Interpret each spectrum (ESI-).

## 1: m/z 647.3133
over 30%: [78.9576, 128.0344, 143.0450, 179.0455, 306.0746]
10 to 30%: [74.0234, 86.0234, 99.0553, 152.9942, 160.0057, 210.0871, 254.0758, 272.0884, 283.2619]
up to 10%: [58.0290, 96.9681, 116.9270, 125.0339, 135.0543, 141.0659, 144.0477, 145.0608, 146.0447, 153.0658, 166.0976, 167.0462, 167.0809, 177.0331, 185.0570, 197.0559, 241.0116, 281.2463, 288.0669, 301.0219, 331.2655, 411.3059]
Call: Low-mass fragments fit 153.0658 C7H9N2O2-, 143.0450 C5H7N2O3-, 128.0344 C5H6NO3-, 99.0553 C4H7N2O-, 86.0234 C3H4NO2-, 58.0290 C2H4NO-.

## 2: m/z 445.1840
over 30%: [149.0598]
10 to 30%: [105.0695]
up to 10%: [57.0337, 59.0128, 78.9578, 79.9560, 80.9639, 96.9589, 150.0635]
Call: Low-mass fragments fit 105.0695 C8H9-, 59.0128 C2H3O2-.

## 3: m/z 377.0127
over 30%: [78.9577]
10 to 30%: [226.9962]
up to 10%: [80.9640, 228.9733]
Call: Reads as inorganic or metal-containing ion. (p = 0.80).

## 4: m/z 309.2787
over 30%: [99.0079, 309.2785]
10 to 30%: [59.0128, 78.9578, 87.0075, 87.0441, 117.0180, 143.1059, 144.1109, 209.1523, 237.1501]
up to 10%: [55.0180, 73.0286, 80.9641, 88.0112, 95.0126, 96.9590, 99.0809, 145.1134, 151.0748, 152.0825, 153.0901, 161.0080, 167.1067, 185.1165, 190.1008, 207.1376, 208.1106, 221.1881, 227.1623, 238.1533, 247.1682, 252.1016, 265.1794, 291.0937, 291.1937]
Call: Ion formula probably C20H37O2-.

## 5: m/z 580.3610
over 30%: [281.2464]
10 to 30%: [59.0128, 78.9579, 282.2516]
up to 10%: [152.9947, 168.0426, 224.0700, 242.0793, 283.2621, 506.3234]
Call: A weak lead: LPC 18:1, C26H52NO7P, [M+CH3COO]-. (p = 0.58).
Peak formulas, by exact mass: 59.0128: C2H3O2- | 78.9579: O3P- | 152.9947: C3H6O5P- | 224.0700: C14H10NO2- | 281.2464: C18H33O2- | 506.3234: C25H49NO7P- (C3H6O2 lost)

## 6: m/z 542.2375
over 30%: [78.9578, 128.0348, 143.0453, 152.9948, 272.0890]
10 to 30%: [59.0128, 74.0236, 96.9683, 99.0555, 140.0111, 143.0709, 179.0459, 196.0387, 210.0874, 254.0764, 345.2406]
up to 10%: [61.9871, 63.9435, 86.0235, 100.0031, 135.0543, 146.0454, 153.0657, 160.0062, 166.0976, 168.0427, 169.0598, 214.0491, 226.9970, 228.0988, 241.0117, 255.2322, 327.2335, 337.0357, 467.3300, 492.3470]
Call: Low-mass fragments fit 153.0657 C7H9N2O2-, 143.0709 C7H11O3-, 143.0453 C5H7N2O3-, 128.0348 C5H6NO3-, 100.0031 C3H2NO3-, 99.0555 C4H7N2O-, 86.0235 C3H4NO2-, 74.0236 C2H4NO2-, 59.0128 C2H3O2-. Possible markers: 74.0236 (glycinate).

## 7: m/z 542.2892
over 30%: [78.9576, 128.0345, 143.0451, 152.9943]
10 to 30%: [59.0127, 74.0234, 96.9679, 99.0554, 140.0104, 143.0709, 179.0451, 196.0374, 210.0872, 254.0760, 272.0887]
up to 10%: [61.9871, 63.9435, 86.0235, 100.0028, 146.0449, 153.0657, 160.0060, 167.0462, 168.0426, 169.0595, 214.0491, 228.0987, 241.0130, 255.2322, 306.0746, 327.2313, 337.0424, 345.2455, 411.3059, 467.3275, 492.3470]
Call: Low-mass fragments fit 153.0657 C7H9N2O2-, 146.0449 C5H8NO4-, 143.0709 C7H11O3-, 143.0451 C5H7N2O3-, 128.0345 C5H6NO3-, 100.0028 C3H2NO3-, 99.0554 C4H7N2O-, 86.0235 C3H4NO2-, 59.0127 C2H3O2-.

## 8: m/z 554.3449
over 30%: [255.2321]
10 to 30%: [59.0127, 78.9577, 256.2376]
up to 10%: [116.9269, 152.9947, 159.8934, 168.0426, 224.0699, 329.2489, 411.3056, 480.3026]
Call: A weak lead: LPC 16:0, C24H50NO7P, [M+CH3COO]-. (p = 0.65).
Peak formulas, by exact mass: 59.0127: C2H3O2- | 78.9577: O3P- | 152.9947: C3H6O5P- | 224.0699: C14H10NO2- | 255.2321: C16H31O2-

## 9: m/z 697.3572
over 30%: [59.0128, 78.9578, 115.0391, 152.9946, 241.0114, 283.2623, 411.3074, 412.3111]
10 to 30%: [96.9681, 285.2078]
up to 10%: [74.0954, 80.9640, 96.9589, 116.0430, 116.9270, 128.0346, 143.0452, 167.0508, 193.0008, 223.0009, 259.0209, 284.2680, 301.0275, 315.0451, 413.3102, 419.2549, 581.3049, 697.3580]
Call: A weak lead: PI 23:1;O, C32H59O14P, [M-H]-. This scan alone may not settle the call. (p = 0.81).
Peak formulas, by exact mass: 59.0128: C2H3O2- | 78.9578: O3P- | 96.9681: H2O4P- | 115.0391: C5H7O3- | 152.9946: C3H6O5P- | 283.2623: C18H35O2- | 315.0451: C9H16O10P- | 411.3074: C24H43O5- | 697.3580: precursor

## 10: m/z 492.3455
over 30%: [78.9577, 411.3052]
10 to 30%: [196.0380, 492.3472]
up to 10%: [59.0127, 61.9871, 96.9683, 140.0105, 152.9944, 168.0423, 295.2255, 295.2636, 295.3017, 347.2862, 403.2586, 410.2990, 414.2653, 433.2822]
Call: The ion is C25H51NO6P-.

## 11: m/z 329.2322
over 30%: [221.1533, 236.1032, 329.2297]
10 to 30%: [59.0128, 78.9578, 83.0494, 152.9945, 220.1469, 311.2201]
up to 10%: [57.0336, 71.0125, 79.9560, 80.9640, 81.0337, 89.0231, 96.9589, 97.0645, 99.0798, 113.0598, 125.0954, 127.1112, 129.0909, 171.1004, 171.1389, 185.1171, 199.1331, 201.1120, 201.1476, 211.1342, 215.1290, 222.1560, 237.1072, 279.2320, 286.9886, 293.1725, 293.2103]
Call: Ion formula probably C18H33O5-. Some main peaks are unassigned, so the spectrum may be mixed.

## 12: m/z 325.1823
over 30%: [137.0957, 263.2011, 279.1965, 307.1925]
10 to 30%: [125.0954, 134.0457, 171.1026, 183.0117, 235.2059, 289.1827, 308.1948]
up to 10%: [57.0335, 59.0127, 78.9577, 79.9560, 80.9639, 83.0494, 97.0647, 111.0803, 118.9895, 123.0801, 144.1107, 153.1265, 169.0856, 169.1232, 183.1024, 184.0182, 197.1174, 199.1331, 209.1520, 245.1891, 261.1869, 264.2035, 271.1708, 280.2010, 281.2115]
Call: Low-mass fragments fit 83.0494 C5H7O-, 57.0335 C3H5O-.

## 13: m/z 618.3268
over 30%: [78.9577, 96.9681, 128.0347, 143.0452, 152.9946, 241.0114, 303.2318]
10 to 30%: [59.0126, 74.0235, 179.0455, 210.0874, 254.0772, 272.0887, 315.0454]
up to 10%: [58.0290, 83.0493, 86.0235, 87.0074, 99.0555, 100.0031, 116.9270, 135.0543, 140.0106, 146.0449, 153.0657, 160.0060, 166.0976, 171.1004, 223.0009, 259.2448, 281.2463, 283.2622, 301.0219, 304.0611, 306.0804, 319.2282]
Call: Low-mass fragments fit 146.0449 C5H8NO4-, 143.0452 C5H7N2O3-, 128.0347 C5H6NO3-, 99.0555 C4H7N2O-, 74.0235 C2H4NO2-.

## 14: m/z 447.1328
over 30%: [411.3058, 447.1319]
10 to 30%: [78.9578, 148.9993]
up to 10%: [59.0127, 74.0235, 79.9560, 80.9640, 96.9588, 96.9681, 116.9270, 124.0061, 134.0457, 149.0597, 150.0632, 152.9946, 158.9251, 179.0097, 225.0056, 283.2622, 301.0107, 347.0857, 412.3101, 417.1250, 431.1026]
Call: Low-mass fragments fit 74.0235 C2H4NO2-, 59.0127 C2H3O2-. Possible markers: 74.0235 (glycinate).

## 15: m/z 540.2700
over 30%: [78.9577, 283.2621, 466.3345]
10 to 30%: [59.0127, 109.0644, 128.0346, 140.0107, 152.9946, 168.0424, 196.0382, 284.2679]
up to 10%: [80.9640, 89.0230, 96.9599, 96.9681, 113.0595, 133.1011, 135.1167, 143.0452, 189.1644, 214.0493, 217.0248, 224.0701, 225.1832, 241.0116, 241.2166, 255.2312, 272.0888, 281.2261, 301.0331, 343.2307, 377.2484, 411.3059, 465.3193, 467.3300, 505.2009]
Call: Low-mass fragments fit 128.0346 C5H6NO3-, 59.0127 C2H3O2-.

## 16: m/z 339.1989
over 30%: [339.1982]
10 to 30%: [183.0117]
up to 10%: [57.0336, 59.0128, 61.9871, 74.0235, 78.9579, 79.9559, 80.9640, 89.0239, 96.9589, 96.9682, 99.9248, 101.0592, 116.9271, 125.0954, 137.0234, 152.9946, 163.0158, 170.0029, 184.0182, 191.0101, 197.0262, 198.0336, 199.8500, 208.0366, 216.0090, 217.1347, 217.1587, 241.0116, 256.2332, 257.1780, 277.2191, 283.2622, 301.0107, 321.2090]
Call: C19H31O3S-; most likely C19H32O3S as [M-H]-. No structure assigned. This scan alone may not settle the call. (p = 0.78).
Peak formulas, by exact mass: 59.0128: C2H3O2- | 137.0234: C7H5O3- | 183.0117: C8H7O3S- (C11H24 lost) | 184.0182: C8H8O3S-• | 197.0262: C9H9O3S- (C10H22 lost) | 339.1982: precursor
Chance of each structure for C19H32O3S [M-H]-: 4-tridecylbenzenesulfonic acid, CCCCCCCCCCCCCc1ccc(S(=O)(=O)O)cc1, p=0.27 | 3-tridecylbenzenesulfonic acid, CCCCCCCCCCCCCc1cccc(S(=O)(=O)O)c1, p=0.04 | 4-tridecan-3-ylbenzenesulfonic acid, CCCCCCCCCCC(CC)c1ccc(S(=O)(=O)O)cc1, p=0.03 | other, p=0.66

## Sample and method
Species named by the depositors: Rattus norvegicus
MS platform: Thermo Q Exactive HF-X Orbitrap
Method: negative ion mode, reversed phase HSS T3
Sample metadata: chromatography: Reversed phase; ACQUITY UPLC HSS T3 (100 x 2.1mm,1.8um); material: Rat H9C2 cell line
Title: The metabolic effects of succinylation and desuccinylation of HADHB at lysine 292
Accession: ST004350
